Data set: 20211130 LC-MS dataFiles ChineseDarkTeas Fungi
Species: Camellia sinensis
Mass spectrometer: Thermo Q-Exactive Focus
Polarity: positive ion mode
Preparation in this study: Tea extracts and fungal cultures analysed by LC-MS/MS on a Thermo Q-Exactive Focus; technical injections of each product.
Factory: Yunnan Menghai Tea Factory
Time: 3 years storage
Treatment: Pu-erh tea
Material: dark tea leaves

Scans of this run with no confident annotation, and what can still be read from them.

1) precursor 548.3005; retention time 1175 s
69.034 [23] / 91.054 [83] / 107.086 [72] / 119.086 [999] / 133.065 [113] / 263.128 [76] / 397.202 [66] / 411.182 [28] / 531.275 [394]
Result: C33H42NO6+; most likely C33H38O6 as [M+NH4]+. No structure assigned. (p = 0.86).
Peak formulas, by exact mass: 531.275 = C33H39O6+; 397.202 = C24H29O5+; 263.128 = C15H19O4+; 133.065 = C9H9O+; 119.086 = C9H11+; 107.086 = C8H11+; 91.054 = C7H7+

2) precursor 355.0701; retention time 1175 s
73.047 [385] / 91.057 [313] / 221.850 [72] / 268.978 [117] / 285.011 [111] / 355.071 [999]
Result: Likely siloxane background ion. A better scan would help confirm this. (p = 0.93)

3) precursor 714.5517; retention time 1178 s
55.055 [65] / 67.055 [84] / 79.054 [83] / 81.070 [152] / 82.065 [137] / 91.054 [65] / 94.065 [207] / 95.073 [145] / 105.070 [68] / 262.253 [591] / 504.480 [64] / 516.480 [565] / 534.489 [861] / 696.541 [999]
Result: Tentatively the lipid HexCer 34:2;O3 (C40H75NO9, [M+H]+). (p = 0.60).
Peak formulas, by exact mass: 696.541 = C40H74NO8+; 534.489 = C34H64NO3+; 516.480 = C34H62NO2+; 262.253 = C18H32N+; 105.070 = C8H9+; 94.065 = C6H8N+; 91.054 = C7H7+; 82.065 = C5H8N+; 81.070 = C6H9+; 79.054 = C6H7+; 67.055 = C5H7+; 55.055 = C4H7+

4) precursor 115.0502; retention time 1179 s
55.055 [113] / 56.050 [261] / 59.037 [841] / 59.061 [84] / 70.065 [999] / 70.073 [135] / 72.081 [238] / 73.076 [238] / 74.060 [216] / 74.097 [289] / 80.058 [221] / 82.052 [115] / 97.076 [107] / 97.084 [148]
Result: Ion formula probably C4H7N2O2+.

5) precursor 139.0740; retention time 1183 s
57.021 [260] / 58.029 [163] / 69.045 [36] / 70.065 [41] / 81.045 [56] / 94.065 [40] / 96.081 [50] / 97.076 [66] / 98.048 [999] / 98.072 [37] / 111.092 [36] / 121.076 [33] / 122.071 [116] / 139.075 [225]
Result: Small ions: 122.071 C6H8N3+, 97.076 C5H9N2+, 81.045 C4H5N2+.

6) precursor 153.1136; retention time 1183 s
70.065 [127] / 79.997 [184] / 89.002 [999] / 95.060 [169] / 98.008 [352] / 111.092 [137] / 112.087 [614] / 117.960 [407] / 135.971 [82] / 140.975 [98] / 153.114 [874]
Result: The ion is C7H13N4+. A better scan would help confirm this.

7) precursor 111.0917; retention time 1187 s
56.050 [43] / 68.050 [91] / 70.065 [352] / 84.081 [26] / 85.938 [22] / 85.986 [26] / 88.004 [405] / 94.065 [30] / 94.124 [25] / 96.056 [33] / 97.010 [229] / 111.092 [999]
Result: The ion is C6H11N2+.

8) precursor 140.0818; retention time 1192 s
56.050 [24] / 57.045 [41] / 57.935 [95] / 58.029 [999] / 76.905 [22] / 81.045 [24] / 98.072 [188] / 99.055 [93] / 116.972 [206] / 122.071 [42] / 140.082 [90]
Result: C6H10N3O+; most likely C6H9N3O as [M+H]+. No structure assigned. (p = 0.88).
Peak formulas, by exact mass: 140.082 = C6H10N3O+ (precursor); 122.071 = C6H8N3+; 99.055 = C4H7N2O+; 98.072 = C4H8N3+; 58.029 = C2H4NO+; 57.045 = C2H5N2+
Ranked candidates for C6H9N3O [M+H]+: 2-methoxy-4,6-dimethyl-1,3,5-triazine, COc1nc(C)nc(C)n1: 0.15; not listed: 0.85

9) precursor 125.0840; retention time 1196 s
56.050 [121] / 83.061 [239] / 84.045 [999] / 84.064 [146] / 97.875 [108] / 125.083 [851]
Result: Small ions: 84.045 C4H6NO+, 83.061 C4H7N2+, 56.050 C3H6N+.

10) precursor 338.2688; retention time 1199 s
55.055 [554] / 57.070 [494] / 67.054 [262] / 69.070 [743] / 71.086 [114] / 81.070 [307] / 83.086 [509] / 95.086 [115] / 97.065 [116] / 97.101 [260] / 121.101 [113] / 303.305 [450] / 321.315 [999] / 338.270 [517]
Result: Ion formula probably C20H36NO3+. (p = 0.63).
Peak formulas, by exact mass: 338.270 = C20H36NO3+ (precursor); 121.101 = C9H13+; 97.101 = C7H13+; 97.065 = C6H9O+; 95.086 = C7H11+; 83.086 = C6H11+; 81.070 = C6H9+; 71.086 = C5H11+; 69.070 = C5H9+; 67.054 = C5H7+; 57.070 = C4H9+; 55.055 = C4H7+

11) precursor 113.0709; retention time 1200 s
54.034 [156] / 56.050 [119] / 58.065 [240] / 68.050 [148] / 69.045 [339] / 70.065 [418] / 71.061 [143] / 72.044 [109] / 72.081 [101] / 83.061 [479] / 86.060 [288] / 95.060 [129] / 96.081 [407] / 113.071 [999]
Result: C5H9N2O+; most likely C5H8N2O as [M+H]+. No structure assigned. (p = 0.83).
Peak formulas, by exact mass: 113.071 = C5H9N2O+ (precursor); 95.060 = C5H7N2+; 86.060 = C4H8NO+; 83.061 = C4H7N2+; 72.044 = C3H6NO+; 71.061 = C3H7N2+; 70.065 = C4H8N+; 69.045 = C3H5N2+; 68.050 = C4H6N+; 58.065 = C3H8N+; 56.050 = C3H6N+; 54.034 = C3H4N+

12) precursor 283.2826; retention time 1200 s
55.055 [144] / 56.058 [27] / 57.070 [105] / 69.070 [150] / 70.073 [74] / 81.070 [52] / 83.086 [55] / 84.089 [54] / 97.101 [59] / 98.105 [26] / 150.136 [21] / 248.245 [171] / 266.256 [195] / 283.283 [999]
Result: Precursor loses NH3 to 266.256, H2O + NH3 to 248.245. Small ions: 83.086 C6H11+, 81.070 C6H9+, 69.070 C5H9+, 57.070 C4H9+, 55.055 C4H7+.

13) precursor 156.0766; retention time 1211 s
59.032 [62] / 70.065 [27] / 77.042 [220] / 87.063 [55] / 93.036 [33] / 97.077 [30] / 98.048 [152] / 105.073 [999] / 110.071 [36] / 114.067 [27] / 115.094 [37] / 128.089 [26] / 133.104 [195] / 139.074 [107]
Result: Ion formula probably C6H10N3O2+. A better scan would help confirm this. Much of the strong signal is not assigned to this ion.

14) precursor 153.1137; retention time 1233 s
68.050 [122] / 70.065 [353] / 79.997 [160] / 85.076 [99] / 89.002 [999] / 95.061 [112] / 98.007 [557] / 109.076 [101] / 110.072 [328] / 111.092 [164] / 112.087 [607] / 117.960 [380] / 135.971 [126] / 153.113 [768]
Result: The ion is C7H13N4+. A better scan would help confirm this.

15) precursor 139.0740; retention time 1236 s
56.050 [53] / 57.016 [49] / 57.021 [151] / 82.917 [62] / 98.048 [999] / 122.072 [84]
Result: Small ions: 122.072 C6H8N3+.
